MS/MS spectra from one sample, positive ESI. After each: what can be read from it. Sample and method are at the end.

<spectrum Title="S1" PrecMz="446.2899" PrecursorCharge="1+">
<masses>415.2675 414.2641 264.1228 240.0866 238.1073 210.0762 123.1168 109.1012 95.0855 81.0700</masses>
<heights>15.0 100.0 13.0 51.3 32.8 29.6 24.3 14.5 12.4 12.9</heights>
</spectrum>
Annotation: Tentative composition C26H40NO5+. Estimated probability 0.63. Elutes at 4.5 min.
Assigned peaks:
  81.0700: C6H9+
  95.0855: C7H11+
  109.1012: C8H13+
  123.1168: C9H15+
  210.0762: C10H12NO4+
  238.1073: C12H16NO4+
  240.0866: C11H14NO5+
  264.1228: C14H18NO4+
  414.2641: C25H36NO4+ (loss of CH4O)

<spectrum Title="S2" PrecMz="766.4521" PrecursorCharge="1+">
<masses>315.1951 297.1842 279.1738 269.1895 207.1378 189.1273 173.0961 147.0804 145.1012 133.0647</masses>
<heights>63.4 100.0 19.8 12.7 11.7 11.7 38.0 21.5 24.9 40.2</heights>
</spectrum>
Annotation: Likely formula C22H30O5 ([2M+NH4]+, ion C44H64NO10+). This ion alone may not settle the call. Estimated probability 0.88. Elutes at 4.6 min.
Assigned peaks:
  133.0647: C9H9O+
  147.0804: C10H11O+
  173.0961: C12H13O+
  189.1273: C13H17O+
  207.1378: C13H19O2+
  269.1895: C19H25O+
  279.1738: C20H23O+
  297.1842: C20H25O2+
  315.1951: C20H27O3+

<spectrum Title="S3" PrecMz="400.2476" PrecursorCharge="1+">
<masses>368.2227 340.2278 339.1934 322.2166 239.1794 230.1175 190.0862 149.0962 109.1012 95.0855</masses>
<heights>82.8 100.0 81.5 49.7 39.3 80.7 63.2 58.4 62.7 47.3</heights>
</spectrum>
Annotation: Neutral losses: CH4O to 368.2227, C2H4O2 to 340.2278. By mass alone: 149.0962 C10H13O+, 109.1012 C8H13+, 95.0855 C7H11+. Elutes at 4.6 min.

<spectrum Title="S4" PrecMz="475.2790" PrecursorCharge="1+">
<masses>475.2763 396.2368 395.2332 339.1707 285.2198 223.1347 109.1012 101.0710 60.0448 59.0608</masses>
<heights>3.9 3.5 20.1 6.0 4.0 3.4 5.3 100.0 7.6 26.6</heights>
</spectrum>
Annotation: By mass alone: 109.1012 C8H13+, 101.0710 C4H9N2O+, 60.0448 C2H6NO+, 59.0608 C2H7N2+. Elutes at 4.6 min.

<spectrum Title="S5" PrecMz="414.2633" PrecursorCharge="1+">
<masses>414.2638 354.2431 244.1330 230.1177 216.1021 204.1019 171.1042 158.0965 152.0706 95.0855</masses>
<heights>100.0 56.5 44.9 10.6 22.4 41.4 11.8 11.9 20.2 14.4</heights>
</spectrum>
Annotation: Tentative composition C25H36NO4+. Estimated probability 0.78. Elutes at 4.7 min.
Ranked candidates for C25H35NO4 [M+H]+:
  0.17 spongidine B, CC(=O)OCC1(C)CCCC2(C)C1CCC1(C)c3cc[n+](CC(=O)[O-])cc3CCC12
  0.10 COC(=O)C1(C)CCCC2(C)C1CCC13C=C(C(C)C)C(CC21)C1C(=O)NC(=O)C13
  0.73 other
Assigned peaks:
  95.0855: C7H11+
  152.0706: C8H10NO2+
  158.0965: C11H12N+
  171.1042: C12H13N+•
  204.1019: C12H14NO2+
  216.1021: C13H14NO2+
  230.1177: C14H16NO2+
  244.1330: C15H18NO2+
  354.2431: C23H32NO2+ (loss of C2H4O2)
  414.2638: C25H36NO4+ (precursor)

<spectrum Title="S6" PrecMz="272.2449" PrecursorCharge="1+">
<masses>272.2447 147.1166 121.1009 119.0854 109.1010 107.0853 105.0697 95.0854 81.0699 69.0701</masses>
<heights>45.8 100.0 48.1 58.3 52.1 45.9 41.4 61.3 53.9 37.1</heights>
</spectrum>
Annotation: Tentative composition C20H31+. What was isolated is the M+1 isotope of that ion. Estimated probability 0.78. Elutes at 4.7 min.

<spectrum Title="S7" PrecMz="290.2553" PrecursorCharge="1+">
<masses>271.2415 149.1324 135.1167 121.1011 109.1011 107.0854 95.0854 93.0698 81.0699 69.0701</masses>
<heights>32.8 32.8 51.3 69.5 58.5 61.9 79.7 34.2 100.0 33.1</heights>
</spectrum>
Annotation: Likely formula C20H34O2 ([M+H-H2O]+, ion C20H33O+). What was isolated is the M+1 isotope of that ion. Estimated probability 0.74. Elutes at 4.7 min.

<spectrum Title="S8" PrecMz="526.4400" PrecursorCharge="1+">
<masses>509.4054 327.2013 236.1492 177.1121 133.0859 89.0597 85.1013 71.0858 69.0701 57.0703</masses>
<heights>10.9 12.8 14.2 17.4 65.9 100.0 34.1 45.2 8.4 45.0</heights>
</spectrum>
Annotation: By mass alone: 133.0859 C6H13O3+, 89.0597 C4H9O2+, 85.1013 C6H13+, 71.0858 C5H11+, 69.0701 C5H9+, 57.0703 C4H9+. Commonly read as 133.0859 (polyethylene glycol unit), 89.0597 (polyethylene glycol unit), though other structures fit. Elutes at 4.9 min.

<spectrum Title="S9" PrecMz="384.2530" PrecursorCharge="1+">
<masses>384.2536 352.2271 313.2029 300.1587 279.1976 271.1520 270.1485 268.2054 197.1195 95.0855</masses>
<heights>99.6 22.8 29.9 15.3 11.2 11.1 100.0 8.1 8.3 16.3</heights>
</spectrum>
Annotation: Tentative composition C24H34NO3+. Estimated probability 0.85. Elutes at 4.9 min.
Assigned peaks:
  95.0855: C7H11+
  268.2054: C19H26N+
  270.1485: C17H20NO2+
  279.1976: C20H25N+•
  300.1587: C18H22NO3+ (loss of C6H12)
  313.2029: C20H27NO2+•
  352.2271: C23H30NO2+ (loss of CH4O)
  384.2536: C24H34NO3+ (precursor)

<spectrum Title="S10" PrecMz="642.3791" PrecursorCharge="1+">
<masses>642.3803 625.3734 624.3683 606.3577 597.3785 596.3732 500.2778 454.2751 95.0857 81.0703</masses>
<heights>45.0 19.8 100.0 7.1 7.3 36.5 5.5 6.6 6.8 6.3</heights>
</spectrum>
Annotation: Likely formula C40H51NO6 ([M+H]+, ion C40H52NO6+). Estimated probability 0.78. Elutes at 5.0 min.
Assigned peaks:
  81.0703: C6H9+
  95.0857: C7H11+
  454.2751: C31H36NO2+
  500.2778: C32H38NO4+
  596.3732: C39H50NO4+ (loss of CH2O2)
  606.3577: C40H48NO4+ (loss of 2 H2O)
  624.3683: C40H50NO5+ (loss of H2O)
  642.3803: C40H52NO6+ (precursor)

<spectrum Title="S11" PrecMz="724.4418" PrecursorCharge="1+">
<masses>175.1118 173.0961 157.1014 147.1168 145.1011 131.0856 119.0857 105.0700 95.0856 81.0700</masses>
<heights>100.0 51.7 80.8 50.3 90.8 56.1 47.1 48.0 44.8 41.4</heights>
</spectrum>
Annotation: By mass alone: 157.1014 C12H13+, 147.1168 C11H15+, 119.0857 C9H11+, 105.0700 C8H9+, 95.0856 C7H11+, 81.0700 C6H9+. Formula candidates: C42H62NO9+ 0.33. Elutes at 5.0 min.

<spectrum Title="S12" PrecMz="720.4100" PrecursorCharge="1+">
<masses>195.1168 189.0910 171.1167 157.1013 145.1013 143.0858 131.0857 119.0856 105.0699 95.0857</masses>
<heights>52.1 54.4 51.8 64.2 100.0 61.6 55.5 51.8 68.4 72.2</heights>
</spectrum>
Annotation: By mass alone: 171.1167 C13H15+, 157.1013 C12H13+, 143.0858 C11H11+, 119.0856 C9H11+, 105.0699 C8H9+, 95.0857 C7H11+. Formula candidates: C42H58NO9+ 0.34. Elutes at 5.0 min.

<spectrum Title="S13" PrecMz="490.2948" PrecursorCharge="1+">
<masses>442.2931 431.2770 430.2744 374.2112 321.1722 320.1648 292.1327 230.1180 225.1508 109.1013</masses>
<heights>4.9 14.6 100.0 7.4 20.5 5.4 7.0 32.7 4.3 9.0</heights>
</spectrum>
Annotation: Tentative composition C31H40NO4+. Estimated probability 0.54. Elutes at 5.0 min.
Assigned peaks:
  109.1013: C8H13+
  230.1180: C14H16NO2+
  292.1327: C19H18NO2+
  320.1648: C21H22NO2+
  321.1722: C21H23NO2+•
  374.2112: C25H28NO2+
  430.2744: C29H36NO2+ (loss of C2H4O2)

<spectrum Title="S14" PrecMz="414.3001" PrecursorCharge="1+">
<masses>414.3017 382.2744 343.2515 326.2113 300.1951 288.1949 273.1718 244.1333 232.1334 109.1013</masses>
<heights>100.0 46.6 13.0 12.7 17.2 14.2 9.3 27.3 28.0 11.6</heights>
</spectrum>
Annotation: Likely formula C26H39NO3 ([M+H]+, ion C26H40NO3+). Estimated probability 0.84. Elutes at 5.1 min.
Assigned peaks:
  109.1013: C8H13+
  232.1334: C14H18NO2+
  244.1333: C15H18NO2+
  273.1718: C17H23NO2+•
  288.1949: C18H26NO2+
  300.1951: C19H26NO2+
  326.2113: C21H28NO2+ (loss of C5H12O)
  343.2515: C22H33NO2+•
  382.2744: C25H36NO2+ (loss of CH4O)
  414.3017: C26H40NO3+ (precursor)

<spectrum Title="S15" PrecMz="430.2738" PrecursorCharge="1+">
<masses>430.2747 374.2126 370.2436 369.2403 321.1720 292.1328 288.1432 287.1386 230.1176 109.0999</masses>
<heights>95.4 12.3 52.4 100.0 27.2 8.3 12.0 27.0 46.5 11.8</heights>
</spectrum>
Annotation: Tentative composition C29H36NO2+. This ion alone may not settle the call. Elutes at 5.1 min.

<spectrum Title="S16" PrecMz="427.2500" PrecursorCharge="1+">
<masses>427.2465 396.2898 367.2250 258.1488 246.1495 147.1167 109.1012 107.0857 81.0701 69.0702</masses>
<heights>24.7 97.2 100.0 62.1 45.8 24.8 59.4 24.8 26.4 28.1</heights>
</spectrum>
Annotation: By mass alone: 147.1167 C11H15+, 109.1012 C8H13+, 107.0857 C8H11+, 81.0701 C6H9+, 69.0702 C5H9+. Elutes at 5.2 min.

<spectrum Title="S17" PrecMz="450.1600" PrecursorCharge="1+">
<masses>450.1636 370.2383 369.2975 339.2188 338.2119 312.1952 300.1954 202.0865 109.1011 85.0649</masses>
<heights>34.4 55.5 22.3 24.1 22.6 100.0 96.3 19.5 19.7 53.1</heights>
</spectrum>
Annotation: By mass alone: 109.1011 C8H13+, 85.0649 C5H9O+. Elutes at 5.2 min.

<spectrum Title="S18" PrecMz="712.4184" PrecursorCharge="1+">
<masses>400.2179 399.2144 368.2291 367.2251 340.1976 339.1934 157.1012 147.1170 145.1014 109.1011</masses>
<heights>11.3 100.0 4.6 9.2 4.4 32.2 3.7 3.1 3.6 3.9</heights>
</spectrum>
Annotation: Formula candidates: C37H63NO10P+ 0.15. Elutes at 5.2 min.

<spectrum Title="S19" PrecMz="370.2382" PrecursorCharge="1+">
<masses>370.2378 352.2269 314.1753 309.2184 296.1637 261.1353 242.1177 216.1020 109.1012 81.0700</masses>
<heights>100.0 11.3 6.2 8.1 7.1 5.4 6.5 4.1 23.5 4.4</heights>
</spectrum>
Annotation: Tentative composition C23H32NO3+. Estimated probability 0.59. Elutes at 5.2 min.
Assigned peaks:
  81.0700: C6H9+
  109.1012: C8H13+
  216.1020: C13H14NO2+
  242.1177: C15H16NO2+
  261.1353: C15H19NO3+•
  296.1637: C19H22NO2+ (loss of C4H10O)
  314.1753: C19H24NO3+ (loss of C4H8)
  352.2269: C23H30NO2+ (loss of H2O)
  370.2378: C23H32NO3+ (precursor)

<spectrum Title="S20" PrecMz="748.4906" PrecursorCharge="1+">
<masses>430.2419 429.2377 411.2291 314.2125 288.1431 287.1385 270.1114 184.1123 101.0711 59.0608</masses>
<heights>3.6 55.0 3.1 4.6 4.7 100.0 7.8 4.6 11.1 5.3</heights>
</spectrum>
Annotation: By mass alone: 101.0711 C4H9N2O+, 59.0608 C2H7N2+. Elutes at 5.2 min.

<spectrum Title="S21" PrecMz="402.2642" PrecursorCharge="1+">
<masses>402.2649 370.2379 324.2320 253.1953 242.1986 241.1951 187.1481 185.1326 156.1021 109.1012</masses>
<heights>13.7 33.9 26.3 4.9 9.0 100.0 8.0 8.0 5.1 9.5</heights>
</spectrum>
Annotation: Tentative composition C24H36NO4+. Estimated probability 0.81. Elutes at 5.3 min.
Assigned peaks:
  109.1012: C8H13+
  156.1021: C8H14NO2+
  185.1326: C14H17+
  187.1481: C14H19+
  241.1951: C18H25+
  253.1953: C19H25+
  324.2320: C22H30NO+ (loss of C2H6O3)
  370.2379: C23H32NO3+ (loss of CH4O)
  402.2649: C24H36NO4+ (precursor)

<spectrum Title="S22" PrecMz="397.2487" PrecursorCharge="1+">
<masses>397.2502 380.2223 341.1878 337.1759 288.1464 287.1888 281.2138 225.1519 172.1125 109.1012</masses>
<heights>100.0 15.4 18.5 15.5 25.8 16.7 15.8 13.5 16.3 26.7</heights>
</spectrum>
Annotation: Neutral losses: NH3 to 380.2223, C4H8 to 341.1878. By mass alone: 172.1125 C12H14N+, 109.1012 C8H13+. Elutes at 5.3 min.

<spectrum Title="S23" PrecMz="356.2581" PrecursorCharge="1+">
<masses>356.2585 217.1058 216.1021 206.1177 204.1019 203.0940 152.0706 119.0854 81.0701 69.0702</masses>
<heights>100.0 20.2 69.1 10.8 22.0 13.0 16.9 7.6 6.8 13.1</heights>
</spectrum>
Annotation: Tentative composition C23H34NO2+. Estimated probability 0.68. Elutes at 5.3 min.
Assigned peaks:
  69.0702: C5H9+
  81.0701: C6H9+
  119.0854: C9H11+
  152.0706: C8H10NO2+
  203.0940: C12H13NO2+•
  204.1019: C12H14NO2+
  206.1177: C12H16NO2+
  216.1021: C13H14NO2+
  356.2585: C23H34NO2+ (precursor)

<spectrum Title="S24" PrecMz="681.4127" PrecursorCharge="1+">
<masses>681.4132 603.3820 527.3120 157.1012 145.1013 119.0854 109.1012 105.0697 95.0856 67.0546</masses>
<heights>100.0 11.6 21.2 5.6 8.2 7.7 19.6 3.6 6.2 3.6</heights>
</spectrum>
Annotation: [M+Na]+ of C42H58O6; best candidate, uncertain: Fucoxanthin, CC(=O)OC1CC(C)(C)C(=C=CC(C)=CC=CC(C)=CC=CC=C(C)C=CC=C(C)C(=O)CC23OC2(C)CC(O)CC3(C)C)C(C)(O)C1. Estimated probability 0.58. Elutes at 5.3 min.
Ranked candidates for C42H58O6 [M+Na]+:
  0.58 Fucoxanthin, CC(=O)OC1CC(C)(C)C(=C=CC(C)=CC=CC(C)=CC=CC=C(C)C=CC=C(C)C(=O)CC23OC2(C)CC(O)CC3(C)C)C(C)(O)C1
  0.42 other
Assigned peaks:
  67.0546: C5H7+
  95.0856: C7H11+
  105.0697: C8H9+
  109.1012: C8H13+
  119.0854: C9H11+
  157.1012: C12H13+
  527.3120: C33H44NaO4+
  681.4132: C42H58NaO6+ (precursor)

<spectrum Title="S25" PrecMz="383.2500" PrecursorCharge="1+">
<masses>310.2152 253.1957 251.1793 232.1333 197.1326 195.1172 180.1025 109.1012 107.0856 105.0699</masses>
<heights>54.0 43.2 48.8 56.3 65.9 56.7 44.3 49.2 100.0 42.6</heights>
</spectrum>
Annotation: By mass alone: 109.1012 C8H13+, 107.0856 C8H11+, 105.0699 C8H9+. Elutes at 5.3 min.

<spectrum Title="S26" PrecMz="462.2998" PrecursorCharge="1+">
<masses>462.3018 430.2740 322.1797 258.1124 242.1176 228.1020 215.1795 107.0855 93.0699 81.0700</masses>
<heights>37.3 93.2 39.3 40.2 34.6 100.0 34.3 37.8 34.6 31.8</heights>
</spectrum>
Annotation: Tentative composition C30H40NO3+. This scan alone may not settle the call. Estimated probability 0.76. Elutes at 5.4 min.
Assigned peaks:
  81.0700: C6H9+
  93.0699: C7H9+
  107.0855: C8H11+
  215.1795: C16H23+
  228.1020: C14H14NO2+
  242.1176: C15H16NO2+
  258.1124: C15H16NO3+
  322.1797: C21H24NO2+
  430.2740: C29H36NO2+ (loss of CH4O)
  462.3018: C30H40NO3+ (precursor)

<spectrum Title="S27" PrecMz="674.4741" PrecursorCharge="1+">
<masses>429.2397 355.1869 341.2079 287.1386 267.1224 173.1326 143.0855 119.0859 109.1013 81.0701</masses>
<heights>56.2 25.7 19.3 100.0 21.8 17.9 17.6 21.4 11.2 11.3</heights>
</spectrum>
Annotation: By mass alone: 173.1326 C13H17+, 143.0855 C11H11+, 119.0859 C9H11+, 109.1013 C8H13+, 81.0701 C6H9+. Elutes at 5.4 min.

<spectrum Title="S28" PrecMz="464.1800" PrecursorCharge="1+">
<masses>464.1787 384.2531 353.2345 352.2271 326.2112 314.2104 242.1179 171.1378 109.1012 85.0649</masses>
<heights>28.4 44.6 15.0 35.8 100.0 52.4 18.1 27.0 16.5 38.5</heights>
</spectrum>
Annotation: By mass alone: 171.1378 C10H19O2+, 109.1012 C8H13+, 85.0649 C5H9O+. Elutes at 5.4 min.

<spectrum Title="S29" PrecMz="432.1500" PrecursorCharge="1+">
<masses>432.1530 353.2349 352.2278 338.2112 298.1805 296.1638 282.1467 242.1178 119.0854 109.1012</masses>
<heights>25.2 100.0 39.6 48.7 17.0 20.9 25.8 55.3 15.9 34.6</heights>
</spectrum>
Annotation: By mass alone: 119.0854 C9H11+, 109.1012 C8H13+. Elutes at 5.4 min.

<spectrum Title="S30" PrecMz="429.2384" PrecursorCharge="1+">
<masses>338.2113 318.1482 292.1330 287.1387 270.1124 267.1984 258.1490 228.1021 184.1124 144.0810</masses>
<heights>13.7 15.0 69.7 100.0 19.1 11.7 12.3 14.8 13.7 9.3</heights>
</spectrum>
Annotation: Tentative composition C24H33N2O5+. Estimated probability 0.59. Elutes at 5.4 min.
Assigned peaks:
  144.0810: C10H10N+
  184.1124: C13H14N+
  228.1021: C14H14NO2+
  258.1490: C16H20NO2+
  267.1984: C19H25N+•
  270.1124: C16H16NO3+
  287.1387: C16H19N2O3+
  318.1482: C21H20NO2+
  338.2113: C22H28NO2+ (loss of C2H5NO3)

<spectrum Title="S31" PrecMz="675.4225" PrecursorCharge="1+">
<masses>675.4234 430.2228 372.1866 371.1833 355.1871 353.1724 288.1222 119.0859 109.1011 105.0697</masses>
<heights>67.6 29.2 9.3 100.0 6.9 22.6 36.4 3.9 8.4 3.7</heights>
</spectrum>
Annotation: Tentative composition C37H64KO8+. This ion alone may not settle the call. Estimated probability 0.52. Elutes at 5.4 min.
Assigned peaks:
  109.1011: C8H13+
  353.1724: C17H30KO5+
  355.1871: C17H32KO5+
  371.1833: C17H32KO6+
  675.4234: C37H64KO8+ (precursor)

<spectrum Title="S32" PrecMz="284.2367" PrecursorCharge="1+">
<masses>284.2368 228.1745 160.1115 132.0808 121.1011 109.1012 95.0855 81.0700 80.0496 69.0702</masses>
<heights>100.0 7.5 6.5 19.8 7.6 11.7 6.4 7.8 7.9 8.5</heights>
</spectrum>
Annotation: Tentative composition C20H30N+. Estimated probability 0.83. Elutes at 5.5 min.
Assigned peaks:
  69.0702: C5H9+
  80.0496: C5H6N+
  81.0700: C6H9+
  95.0855: C7H11+
  109.1012: C8H13+
  121.1011: C9H13+
  132.0808: C9H10N+
  160.1115: C11H14N+
  228.1745: C16H22N+ (loss of C4H8)
  284.2368: C20H30N+ (precursor)

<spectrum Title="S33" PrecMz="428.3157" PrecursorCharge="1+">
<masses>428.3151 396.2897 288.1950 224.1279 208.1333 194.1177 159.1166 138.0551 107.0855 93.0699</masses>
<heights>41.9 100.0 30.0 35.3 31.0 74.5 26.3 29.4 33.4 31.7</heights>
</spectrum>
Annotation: Tentative composition C27H42NO3+. Estimated probability 0.75. Elutes at 5.5 min.
Assigned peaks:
  93.0699: C7H9+
  107.0855: C8H11+
  138.0551: C7H8NO2+
  159.1166: C12H15+
  194.1177: C11H16NO2+
  208.1333: C12H18NO2+
  224.1279: C12H18NO3+
  288.1950: C18H26NO2+
  396.2897: C26H38NO2+ (loss of CH4O)
  428.3151: C27H42NO3+ (precursor)

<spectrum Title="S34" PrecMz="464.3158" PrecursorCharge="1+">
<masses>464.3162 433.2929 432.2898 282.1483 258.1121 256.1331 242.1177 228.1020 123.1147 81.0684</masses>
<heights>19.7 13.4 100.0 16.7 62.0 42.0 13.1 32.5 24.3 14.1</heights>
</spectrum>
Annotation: Tentative composition C30H42NO3+. This scan alone may not settle the call. Estimated probability 0.77. Elutes at 5.5 min.
Ranked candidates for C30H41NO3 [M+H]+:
  0.07 COC(=O)C(Cc1ccccc1)NC(=O)CCCCC1(C)c2ccc(C(C)C)cc2CCC1C
  0.03 CC(=O)C1CCC2C3CCC4=CC(OC(=O)C(N)Cc5ccccc5)CCC4(C)C3CCC12C
  0.90 other
Assigned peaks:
  228.1020: C14H14NO2+
  242.1177: C15H16NO2+
  256.1331: C16H18NO2+
  258.1121: C15H16NO3+
  282.1483: C18H20NO2+
  432.2898: C29H38NO2+ (loss of CH4O)
  464.3162: C30H42NO3+ (precursor)

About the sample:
Source given for the study: environmental samples
Instrument: Q Exactive
Preparation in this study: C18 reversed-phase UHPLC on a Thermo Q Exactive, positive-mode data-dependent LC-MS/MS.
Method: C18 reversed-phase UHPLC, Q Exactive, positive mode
Data set: EMP 500 Metabolomics
